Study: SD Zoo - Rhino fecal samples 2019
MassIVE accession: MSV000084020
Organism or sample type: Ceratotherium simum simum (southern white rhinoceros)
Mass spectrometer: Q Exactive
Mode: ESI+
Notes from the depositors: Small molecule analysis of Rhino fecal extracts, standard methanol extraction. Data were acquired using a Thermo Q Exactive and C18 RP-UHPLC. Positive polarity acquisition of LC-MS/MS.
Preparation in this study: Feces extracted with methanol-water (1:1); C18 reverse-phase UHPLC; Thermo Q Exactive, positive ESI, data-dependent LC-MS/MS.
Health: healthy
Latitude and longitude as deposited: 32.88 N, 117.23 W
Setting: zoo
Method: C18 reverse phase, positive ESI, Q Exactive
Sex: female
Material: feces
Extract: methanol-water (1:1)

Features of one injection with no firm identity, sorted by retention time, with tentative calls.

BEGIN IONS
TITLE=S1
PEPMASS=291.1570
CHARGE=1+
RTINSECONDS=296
291.1570 100 C15H24NaO4+ (precursor)
273.1853 18
161.0963 3 C11H13O+
159.1169 4 C12H15+
149.0960 3 C10H13O+
147.0804 7 C10H11O+
145.1014 6 C11H13+
135.0803 4 C9H11O+
133.1012 4 C10H13+
131.0859 6 C10H11+
121.0647 4 C8H9O+
119.0856 9 C9H11+
109.1015 3 C8H13+
107.0858 4 C8H11+
105.0699 5 C8H9+
97.1015 6 C7H13+
95.0857 5 C7H11+
93.0699 5 C7H9+
91.0545 6 C7H7+
81.0700 7 C6H9+
79.0544 6 C6H7+
55.0549 4 C4H7+
END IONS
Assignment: Likely formula C15H24O4 ([M+Na]+, ion C15H24NaO4+). Estimated probability 0.76.

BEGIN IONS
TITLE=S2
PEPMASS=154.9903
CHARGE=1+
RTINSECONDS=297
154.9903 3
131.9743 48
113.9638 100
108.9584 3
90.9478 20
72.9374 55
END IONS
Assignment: Likely inorganic or metal-containing ion. Estimated probability 0.80.

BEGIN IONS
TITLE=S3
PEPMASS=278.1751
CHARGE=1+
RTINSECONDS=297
191.1165 5
167.0904 6
166.0865 63 C9H12NO2+
156.8827 5
135.1168 16 C10H15+
133.1014 5 C10H13+
133.0655 6 C9H9O+
128.1189 5
121.1015 12 C9H13+
120.0809 100 C8H10N+
109.1011 9 C8H13+
107.0857 15 C8H11+
104.9568 5
95.0857 17 C7H11+
95.0495 5 C6H7O+
93.0703 8 C7H9+
81.0700 13 C6H9+
80.9482 20
69.0705 6 C5H9+
67.0546 7 C5H7+
END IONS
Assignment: Tentatively Phe-C7:0, CCCCCCC(=O)NC(Cc1ccccc1)C(=O)O (C16H23NO3, [M+H]+). Likely class: Carboxylic acids and derivatives. Estimated probability 0.59.
Ranked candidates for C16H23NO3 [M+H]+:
  Phe-C7:0, CCCCCCC(=O)NC(Cc1ccccc1)C(=O)O (0.59)
  none of these (0.41)

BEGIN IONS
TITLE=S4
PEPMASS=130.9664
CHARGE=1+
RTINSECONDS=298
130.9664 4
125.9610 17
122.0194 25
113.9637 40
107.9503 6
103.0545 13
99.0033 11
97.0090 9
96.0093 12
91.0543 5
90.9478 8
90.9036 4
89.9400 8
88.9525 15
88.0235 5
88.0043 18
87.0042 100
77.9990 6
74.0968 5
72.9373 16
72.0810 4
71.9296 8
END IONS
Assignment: Likely iron adduct ion: FeC2H5NO2+. Estimated probability 0.97.

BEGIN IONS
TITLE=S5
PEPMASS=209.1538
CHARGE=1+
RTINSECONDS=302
209.1539 100 C13H21O2+ (precursor)
193.1225 5 C12H17O2+
177.0554 4
167.8969 3
165.0655 3
153.0911 4 C9H13O2+
149.0602 11
121.0648 7 C8H9O+
119.0858 3 C9H11+
110.9797 2
106.0416 3 C7H6O+•
93.0702 3 C7H9+
81.0701 2 C6H9+
57.0703 3 C4H9+
END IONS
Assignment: Likely formula C13H20O2 ([M+H]+, ion C13H21O2+). Estimated probability 0.85.

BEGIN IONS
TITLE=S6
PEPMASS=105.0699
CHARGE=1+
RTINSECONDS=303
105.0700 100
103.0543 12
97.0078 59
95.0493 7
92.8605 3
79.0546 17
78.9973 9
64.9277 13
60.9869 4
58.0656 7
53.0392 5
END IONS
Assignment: The ion is C8H9+.

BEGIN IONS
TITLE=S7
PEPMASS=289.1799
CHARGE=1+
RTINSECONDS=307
289.1800 100 C18H25O3+ (precursor)
271.2421 14
271.1690 16 C18H23O2+
242.2481 13
233.1535 8 C15H21O2+
220.9353 14
161.1327 6 C12H17+
161.0964 8 C11H13O+
159.1171 7 C12H15+
159.0808 23 C11H11O+
135.0810 7 C9H11O+
131.0851 5 C10H11+
123.1172 8 C9H15+
121.1011 8 C9H13+
119.0856 7 C9H11+
109.1014 7 C8H13+
107.0857 6 C8H11+
105.0696 6 C8H9+
95.0856 6 C7H11+
90.9768 53
81.0700 9 C6H9+
57.0341 8 C3H5O+
END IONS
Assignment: Best ion formula, uncertain: C18H25O3+. Estimated probability 0.59.

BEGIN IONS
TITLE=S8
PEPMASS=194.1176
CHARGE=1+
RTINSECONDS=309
194.1177 100 C11H16NO2+ (precursor)
189.0438 2
167.1429 2
161.0590 1
153.0908 2
149.1326 3
139.0758 2
136.0479 3
135.0441 59 C8H7O2+
123.1175 1
121.1012 1
111.0807 3 C7H11O+
109.1010 2
107.0495 3 C7H7O+
102.9705 1
95.0856 1
84.9599 3
59.0736 1
58.0656 19 C3H8N+
57.0704 3 C4H9+
END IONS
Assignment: Tentatively (4-carboxyphenyl)methyl-trimethylazanium, C[N+](C)(C)Cc1ccc(C(=O)O)cc1 (C11H16NO2, [M]+). Estimated probability 0.55.
Ranked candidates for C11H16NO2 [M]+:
  (4-carboxyphenyl)methyl-trimethylazanium, C[N+](C)(C)Cc1ccc(C(=O)O)cc1 (0.55)
  (3-carboxyphenyl)methyl-trimethylazanium, C[N+](C)(C)Cc1cccc(C(=O)O)c1 (0.06)
  none of these (0.39)

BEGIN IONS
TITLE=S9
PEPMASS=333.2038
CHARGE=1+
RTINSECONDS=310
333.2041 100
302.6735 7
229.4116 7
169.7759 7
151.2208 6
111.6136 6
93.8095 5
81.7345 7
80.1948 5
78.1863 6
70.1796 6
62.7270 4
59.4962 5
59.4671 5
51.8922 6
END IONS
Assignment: Best ion formula, uncertain: C18H30NaO4+. This scan alone may not settle the call.

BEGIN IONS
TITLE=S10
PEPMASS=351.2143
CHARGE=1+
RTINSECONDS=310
351.2144 100 C18H32NaO5+ (precursor)
348.6552 6
293.1365 12 C14H22NaO5+
233.1328 6
177.0892 7 C9H14NaO2+
131.8549 5
123.0417 7 C5H8NaO2+
115.0333 4
95.0849 4 C7H11+
END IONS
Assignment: Best ion formula, uncertain: C18H32NaO5+. Another ion of the same compound would help confirm this. Estimated probability 0.64.

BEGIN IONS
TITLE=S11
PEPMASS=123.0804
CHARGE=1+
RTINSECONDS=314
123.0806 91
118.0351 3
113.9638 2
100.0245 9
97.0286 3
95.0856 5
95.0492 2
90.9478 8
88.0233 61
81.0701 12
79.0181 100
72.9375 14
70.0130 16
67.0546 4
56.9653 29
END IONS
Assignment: Likely formula C8H10O ([M+H]+, ion C8H11O+).

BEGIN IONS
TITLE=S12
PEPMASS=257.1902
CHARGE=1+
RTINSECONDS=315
257.1908 100 C18H25O+ (precursor)
213.1655 10
199.1477 32 C15H19+
183.1176 12 C14H15+
173.1321 16 C13H17+
171.1170 16 C13H15+
159.1172 10 C12H15+
157.1020 16 C12H13+
145.1017 14 C11H13+
141.0716 7
140.0683 89
137.0956 7 C9H13O+
134.8218 7
133.1009 9 C10H13+
131.0857 12 C10H11+
121.1014 45 C9H13+
119.0850 11 C9H11+
105.0697 8 C8H9+
105.0319 7
95.0857 8 C7H11+
83.0858 7 C6H11+
69.0699 7 C5H9+
END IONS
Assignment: The ion is C18H25O+. Likely class: Prenol lipids. Estimated probability 1.00.
Ranked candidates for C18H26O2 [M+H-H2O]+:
  CC(=O)C=CC=C(C)C=CC1=C(C)C(O)CCC1(C)C (0.15)
  CC(=O)C=CC=C(C)C=CC1C(C)=CC(O)CC1(C)C (0.11)
  none of these (0.74)

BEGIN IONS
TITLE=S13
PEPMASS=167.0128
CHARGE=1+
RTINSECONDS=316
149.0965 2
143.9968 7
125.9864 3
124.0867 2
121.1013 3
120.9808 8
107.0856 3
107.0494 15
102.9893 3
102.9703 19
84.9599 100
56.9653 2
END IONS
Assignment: Likely inorganic or metal-containing ion. Estimated probability 0.80.

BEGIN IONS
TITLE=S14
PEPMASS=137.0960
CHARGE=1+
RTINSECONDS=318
137.0964 100 C9H13O+ (precursor)
128.9510 46
122.0727 10 C8H10O+•
122.0363 17
109.1011 19 C8H13+
109.0648 11 C7H9O+
95.0856 43 C7H11+
95.0605 5
95.0492 7 C6H7O+
90.9485 5
88.9685 20
82.0734 5
81.0703 27 C6H9+
79.0545 9 C6H7+
70.0502 5
67.0546 22 C5H7+
56.9653 9
55.9349 37
END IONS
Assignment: The ion is C9H13O+. Estimated probability 1.00.

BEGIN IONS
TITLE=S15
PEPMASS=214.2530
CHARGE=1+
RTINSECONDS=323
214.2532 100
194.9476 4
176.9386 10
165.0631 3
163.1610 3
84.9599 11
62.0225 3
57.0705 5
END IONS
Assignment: Best ion formula, uncertain: C14H32N+.

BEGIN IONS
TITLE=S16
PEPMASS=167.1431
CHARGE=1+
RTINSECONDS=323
167.1432 50 C11H19O+ (precursor)
149.1327 40 C11H17+
143.9967 8
121.1012 10 C9H13+
120.9810 10
111.0804 8 C7H11O+
109.1015 10 C8H13+
107.0856 17 C8H11+
102.9704 23
97.1012 4 C7H13+
97.0648 10 C6H9O+
95.0857 9 C7H11+
93.0700 16 C7H9+
84.9599 100
83.0858 23 C6H11+
81.0701 14 C6H9+
79.0545 4 C6H7+
71.0495 6 C4H7O+
69.0703 20 C5H9+
67.0546 7 C5H7+
57.0341 4
55.0548 7 C4H7+
END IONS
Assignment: The ion is C11H19O+. Estimated probability 1.00.

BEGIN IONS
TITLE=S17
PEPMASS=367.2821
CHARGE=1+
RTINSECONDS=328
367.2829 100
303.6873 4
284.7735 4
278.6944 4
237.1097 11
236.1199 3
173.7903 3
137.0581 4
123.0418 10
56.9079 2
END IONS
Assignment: Best ion formula, uncertain: C20H40NaO4+. This scan alone may not settle the call.

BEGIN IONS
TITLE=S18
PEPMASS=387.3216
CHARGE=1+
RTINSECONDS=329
369.3135 10
351.3002 9 C21H39N2O2+
341.8929 6
292.8451 5
139.0871 5 C7H11N2O+
116.0706 14 C5H10NO2+
115.0867 100 C5H11N2O+
113.0713 6 C5H9N2O+
95.0856 6 C7H11+
81.0699 7 C6H9+
70.0656 26 C4H8N+
END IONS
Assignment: [M+H]+ of C21H42N2O4; a weak lead is 3-hydroxyhexadecanoyl ornithine, CCCCCCCCCCCCCC(O)CC(=O)NC(CCCN)C(=O)O or something close to it. Likely class: Carboxylic acids and derivatives. Estimated probability 0.55.
Ranked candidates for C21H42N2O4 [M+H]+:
  3-hydroxyhexadecanoyl ornithine, CCCCCCCCCCCCCC(O)CC(=O)NC(CCCN)C(=O)O (0.55)
  none of these (0.45)

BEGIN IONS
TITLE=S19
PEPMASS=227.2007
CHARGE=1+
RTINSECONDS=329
191.1798 19 C14H23+
158.9642 17
151.1488 27 C11H19+
150.9676 6
149.1324 18 C11H17+
135.1169 14
135.0800 6
123.1171 12 C9H15+
123.0808 7 C8H11O+
121.1013 18 C9H13+
109.1013 22 C8H13+
107.0856 18 C8H11+
97.1012 6 C7H13+
95.0857 33 C7H11+
90.9768 100
85.0651 9 C5H9O+
83.0859 11 C6H11+
81.0700 7 C6H9+
69.0702 22 C5H9+
57.0703 6 C4H9+
55.0545 6 C4H7+
53.9976 4
END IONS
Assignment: Likely formula C14H26O2 ([M+H]+, ion C14H27O2+). Estimated probability 0.93.

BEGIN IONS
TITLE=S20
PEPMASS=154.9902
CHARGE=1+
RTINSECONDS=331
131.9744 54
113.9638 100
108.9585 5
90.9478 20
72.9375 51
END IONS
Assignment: Likely inorganic or metal-containing ion. Estimated probability 0.80.

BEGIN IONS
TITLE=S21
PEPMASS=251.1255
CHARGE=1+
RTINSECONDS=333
251.1253 100 C12H20NaO4+ (precursor)
199.1811 9
193.0840 67 C9H14NaO3+
130.8493 7
123.0806 11 C8H11O+
121.1017 7 C9H13+
95.0855 10 C7H11+
83.0858 9 C6H11+
81.0699 7 C6H9+
55.0548 6 C4H7+
END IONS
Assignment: Best ion formula, uncertain: C12H20NaO4+. Estimated probability 0.85.
Ranked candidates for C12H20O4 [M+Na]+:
  2-butoxycarbonylcyclohexane-1-carboxylic acid, CCCCOC(=O)C1CCCCC1C(=O)O (0.07)
  C=COC(=O)C(C)(CCCCCC)C(=O)O (in silico) (0.04)
  none of these (0.89)

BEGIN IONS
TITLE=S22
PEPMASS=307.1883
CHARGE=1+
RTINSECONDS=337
307.1884 100 C16H28NaO4+ (precursor)
279.2060 5
249.1105 5 C12H18NaO4+
246.2568 4
210.8240 4
193.0841 5 C9H14NaO3+
137.1329 6 C10H17+
123.1169 7 C9H15+
109.1013 6 C8H13+
95.0856 7 C7H11+
81.0701 12 C6H9+
69.0702 5 C5H9+
51.9261 3
END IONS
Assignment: Best ion formula, uncertain: C16H28NaO4+. This scan alone may not settle the call. Estimated probability 0.86.
